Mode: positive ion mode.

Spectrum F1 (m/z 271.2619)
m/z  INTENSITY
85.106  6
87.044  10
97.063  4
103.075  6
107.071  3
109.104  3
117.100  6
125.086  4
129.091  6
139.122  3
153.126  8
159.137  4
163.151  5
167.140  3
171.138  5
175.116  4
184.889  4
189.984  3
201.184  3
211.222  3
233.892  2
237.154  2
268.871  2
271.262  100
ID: Tentative composition C17H35O2+. Eluted at 7.9 min.

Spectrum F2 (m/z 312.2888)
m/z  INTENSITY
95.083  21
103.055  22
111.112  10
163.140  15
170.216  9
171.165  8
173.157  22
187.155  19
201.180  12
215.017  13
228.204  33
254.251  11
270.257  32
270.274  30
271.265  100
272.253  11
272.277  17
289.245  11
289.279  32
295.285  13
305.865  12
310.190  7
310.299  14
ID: Composition C19H38NO2+; not identified further. Much of the strong signal is not assigned to this ion. Eluted at 8.0 min.

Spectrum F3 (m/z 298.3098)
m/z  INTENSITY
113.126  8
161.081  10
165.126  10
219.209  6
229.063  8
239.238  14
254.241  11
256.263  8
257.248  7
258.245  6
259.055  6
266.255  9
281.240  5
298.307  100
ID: Precursor loses C3H6 to 256.263, C3H9N to 239.238. Tentative composition C19H40NO+. Eluted at 8.0 min.

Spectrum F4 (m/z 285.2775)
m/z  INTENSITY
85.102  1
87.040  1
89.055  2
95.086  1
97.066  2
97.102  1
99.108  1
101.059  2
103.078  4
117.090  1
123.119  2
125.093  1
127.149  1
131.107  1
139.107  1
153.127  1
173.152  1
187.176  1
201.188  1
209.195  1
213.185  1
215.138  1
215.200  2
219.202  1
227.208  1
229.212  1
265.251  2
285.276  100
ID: Tentative composition C18H37O2+. Eluted at 8.2 min.

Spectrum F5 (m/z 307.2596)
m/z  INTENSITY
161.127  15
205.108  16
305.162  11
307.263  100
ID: Composition C18H36NaO2+; not identified further. This ion alone may not settle the call. Eluted at 8.2 min.

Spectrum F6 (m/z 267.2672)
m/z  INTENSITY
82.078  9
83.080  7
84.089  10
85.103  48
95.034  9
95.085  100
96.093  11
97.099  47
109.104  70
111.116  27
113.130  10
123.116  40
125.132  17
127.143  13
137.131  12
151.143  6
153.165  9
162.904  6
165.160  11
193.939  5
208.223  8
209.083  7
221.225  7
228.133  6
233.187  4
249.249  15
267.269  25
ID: Composition C18H35O+; not identified further. A better scan would help confirm this. Confidence 0.97. Eluted at 8.2 min.

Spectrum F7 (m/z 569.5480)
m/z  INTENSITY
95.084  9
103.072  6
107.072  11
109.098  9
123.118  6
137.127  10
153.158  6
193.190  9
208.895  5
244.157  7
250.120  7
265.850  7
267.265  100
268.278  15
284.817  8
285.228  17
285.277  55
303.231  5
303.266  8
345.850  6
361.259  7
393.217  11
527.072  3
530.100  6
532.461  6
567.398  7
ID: Tentative composition C36H73O4+. Confidence 0.86. Eluted at 8.2 min.

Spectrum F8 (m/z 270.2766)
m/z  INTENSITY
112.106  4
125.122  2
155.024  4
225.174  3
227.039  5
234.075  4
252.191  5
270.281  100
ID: Tentative composition C17H36NO+. A better scan would help confirm this. Eluted at 8.3 min.

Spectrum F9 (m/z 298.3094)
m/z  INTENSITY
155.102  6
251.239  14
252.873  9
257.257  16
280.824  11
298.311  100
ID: Tentative composition C19H40NO+. Eluted at 8.3 min.

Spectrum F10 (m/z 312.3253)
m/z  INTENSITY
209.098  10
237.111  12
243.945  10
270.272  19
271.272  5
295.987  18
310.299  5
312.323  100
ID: Tentative composition C20H42NO+. A better scan would help confirm this. Eluted at 8.4 min.

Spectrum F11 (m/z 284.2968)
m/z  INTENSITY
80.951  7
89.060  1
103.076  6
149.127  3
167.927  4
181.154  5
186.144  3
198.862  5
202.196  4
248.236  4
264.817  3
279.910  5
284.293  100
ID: Tentative composition C18H38NO+. A better scan would help confirm this. Eluted at 8.4 min.

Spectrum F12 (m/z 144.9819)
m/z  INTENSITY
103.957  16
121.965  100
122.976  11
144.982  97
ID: Likely inorganic or metal-containing ion. Confidence 0.80. Eluted at 8.4 min.

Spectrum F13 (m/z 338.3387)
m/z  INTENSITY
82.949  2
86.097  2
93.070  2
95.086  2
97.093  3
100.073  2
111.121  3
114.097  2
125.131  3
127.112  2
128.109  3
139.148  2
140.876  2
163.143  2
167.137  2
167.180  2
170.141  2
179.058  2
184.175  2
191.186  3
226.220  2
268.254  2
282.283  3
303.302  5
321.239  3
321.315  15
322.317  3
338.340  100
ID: Precursor loses NH3 to 321.315, H2O + NH3 to 303.302. Tentative composition C22H44NO+. Eluted at 8.4 min.

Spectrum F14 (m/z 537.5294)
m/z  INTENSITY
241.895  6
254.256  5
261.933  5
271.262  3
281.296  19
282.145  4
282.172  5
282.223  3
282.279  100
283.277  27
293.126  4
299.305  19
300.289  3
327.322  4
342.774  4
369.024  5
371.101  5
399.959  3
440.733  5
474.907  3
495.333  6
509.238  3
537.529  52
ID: [M+H]+ of C34H68N2O2; a weak lead is N-[2-(hexadecanoylamino)ethyl]hexadecanamide, CCCCCCCCCCCCCCCC(=O)NCCNC(=O)CCCCCCCCCCCCCCC or something close to it. Class: Fatty Acyls. Confidence 0.63. Eluted at 8.4 min.
Structure candidates for C34H68N2O2 [M+H]+, most likely first: N-[2-(hexadecanoylamino)ethyl]hexadecanamide, CCCCCCCCCCCCCCCC(=O)NCCNC(=O)CCCCCCCCCCCCCCC, p=63%; not listed, p=37%

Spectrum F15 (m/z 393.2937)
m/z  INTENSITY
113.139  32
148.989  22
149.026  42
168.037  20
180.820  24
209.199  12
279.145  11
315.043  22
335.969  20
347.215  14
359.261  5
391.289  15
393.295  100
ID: Tentative composition C24H41O4+. A better scan would help confirm this. Much of the strong signal is not assigned to this ion. Eluted at 8.4 min.

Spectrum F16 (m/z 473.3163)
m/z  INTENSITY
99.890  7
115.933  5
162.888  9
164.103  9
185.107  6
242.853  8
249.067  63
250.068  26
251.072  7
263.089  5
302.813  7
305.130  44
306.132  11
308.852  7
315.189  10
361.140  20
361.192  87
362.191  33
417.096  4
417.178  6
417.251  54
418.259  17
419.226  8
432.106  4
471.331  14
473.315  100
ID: Precursor loses C4H8 to 417.251. Ion C29H46O3P+, likely [M+H]+ of C29H45O3P; structure open. Class: Benzene and substituted derivatives. Confidence 0.90. Eluted at 8.5 min.
Structure candidates for C29H45O3P [M+H]+, most likely first: CC(C)(C)c1ccc(OP(C)(=O)Oc2ccc(C(C)(C)C)cc2C(C)(C)C)c(C(C)(C)C)c1, p=25%; bis(2,4-ditert-butylphenyl) methyl phosphite, COP(Oc1ccc(C(C)(C)C)cc1C(C)(C)C)Oc1ccc(C(C)(C)C)cc1C(C)(C)C, p=14%; Cc1cc(C(C)(C)C)c(OP(O)Oc2ccc(C(C)(C)C)cc2C(C)(C)C)c(C(C)(C)C)c1, p=11%; not listed, p=50%

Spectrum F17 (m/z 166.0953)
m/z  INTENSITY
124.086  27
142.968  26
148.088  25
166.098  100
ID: Ion C8H12N3O+, likely [M+H]+ of C8H11N3O; structure open. A better scan would help confirm this. Confidence 0.73. Eluted at 8.5 min.

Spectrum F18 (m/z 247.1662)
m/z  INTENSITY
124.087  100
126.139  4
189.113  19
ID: Tentative composition C12H19N6+. A better scan would help confirm this. Confidence 0.86. Eluted at 8.5 min.

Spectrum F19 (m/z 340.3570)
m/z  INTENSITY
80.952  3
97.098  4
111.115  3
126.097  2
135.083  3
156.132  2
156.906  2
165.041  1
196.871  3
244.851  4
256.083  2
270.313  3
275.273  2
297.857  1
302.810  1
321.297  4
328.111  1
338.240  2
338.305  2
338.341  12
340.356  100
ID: Tentative composition C22H46NO+. A better scan would help confirm this. Eluted at 8.7 min.

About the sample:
Sample origin: Staphylococcus epidermidis
Mass spectrometer: maXis
Preparation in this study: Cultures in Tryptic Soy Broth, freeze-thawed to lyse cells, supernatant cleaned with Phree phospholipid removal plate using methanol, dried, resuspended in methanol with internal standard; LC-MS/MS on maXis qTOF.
Medium: Tryptic Soy Broth
Extract: methanol
Material: bacterial culture supernatant extract
Setting: healthy human skin isolate
Project: Staphylococcus healthy skin isolates
MassIVE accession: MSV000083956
